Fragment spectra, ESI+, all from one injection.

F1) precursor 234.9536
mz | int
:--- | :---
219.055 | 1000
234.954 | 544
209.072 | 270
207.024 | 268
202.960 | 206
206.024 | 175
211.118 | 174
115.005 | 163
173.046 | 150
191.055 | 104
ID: Likely inorganic or metal-containing ion. A better scan would help confirm this. Retention 79 s.

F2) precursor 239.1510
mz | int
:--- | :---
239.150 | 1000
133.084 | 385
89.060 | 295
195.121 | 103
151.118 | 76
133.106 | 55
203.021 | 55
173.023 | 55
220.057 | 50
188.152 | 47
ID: Likely pentaethylene glycol, OCCOCCOCCOCCOCCO (C10H22O6, [M+H]+). A better scan would help confirm this. Retention 80 s.
Candidates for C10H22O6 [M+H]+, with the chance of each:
pentaethylene glycol, OCCOCCOCCOCCOCCO: 0.86
something else: 0.14

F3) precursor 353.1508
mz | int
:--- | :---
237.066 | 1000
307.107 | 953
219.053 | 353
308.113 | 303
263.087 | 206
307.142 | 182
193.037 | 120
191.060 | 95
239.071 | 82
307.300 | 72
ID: Ion formula probably C20H21N2O4+. Retention 81 s.

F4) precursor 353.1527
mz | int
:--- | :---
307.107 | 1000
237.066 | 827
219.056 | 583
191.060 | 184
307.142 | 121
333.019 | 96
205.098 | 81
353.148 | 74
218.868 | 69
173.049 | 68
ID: Ion formula probably C20H21N2O4+. A better scan would help confirm this. Retention 84 s.

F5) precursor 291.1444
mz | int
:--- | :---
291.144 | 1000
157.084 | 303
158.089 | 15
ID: Ion C11H24NaO7+, likely [M+Na]+ of C11H24O7; structure open. This ion alone may not settle the call. Retention 85 s.

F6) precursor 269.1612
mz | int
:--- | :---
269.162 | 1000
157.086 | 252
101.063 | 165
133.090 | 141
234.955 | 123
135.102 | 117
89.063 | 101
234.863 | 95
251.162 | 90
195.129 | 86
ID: Ion formula probably C11H25O7+. A better scan would help confirm this. Retention 85 s.

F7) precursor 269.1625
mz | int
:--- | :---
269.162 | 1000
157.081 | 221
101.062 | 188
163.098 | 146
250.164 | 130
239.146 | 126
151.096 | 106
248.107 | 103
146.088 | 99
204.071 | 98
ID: Ion formula probably C11H25O7+. A better scan would help confirm this. Retention 86 s.

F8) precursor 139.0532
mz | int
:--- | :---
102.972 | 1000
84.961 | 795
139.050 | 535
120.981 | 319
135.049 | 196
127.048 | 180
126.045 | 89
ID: Likely inorganic or metal-containing ion. Retention 87 s.

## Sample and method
Sample origin: Homo sapiens
Instrument: maXis
This injection: clinical group: healthy; material: facial skin swab; extract: ethanol-water 1:1; method: C18 reverse phase, ESI positive, maXis
Project: Shiseido skin samples
Tags: skin, beauty products
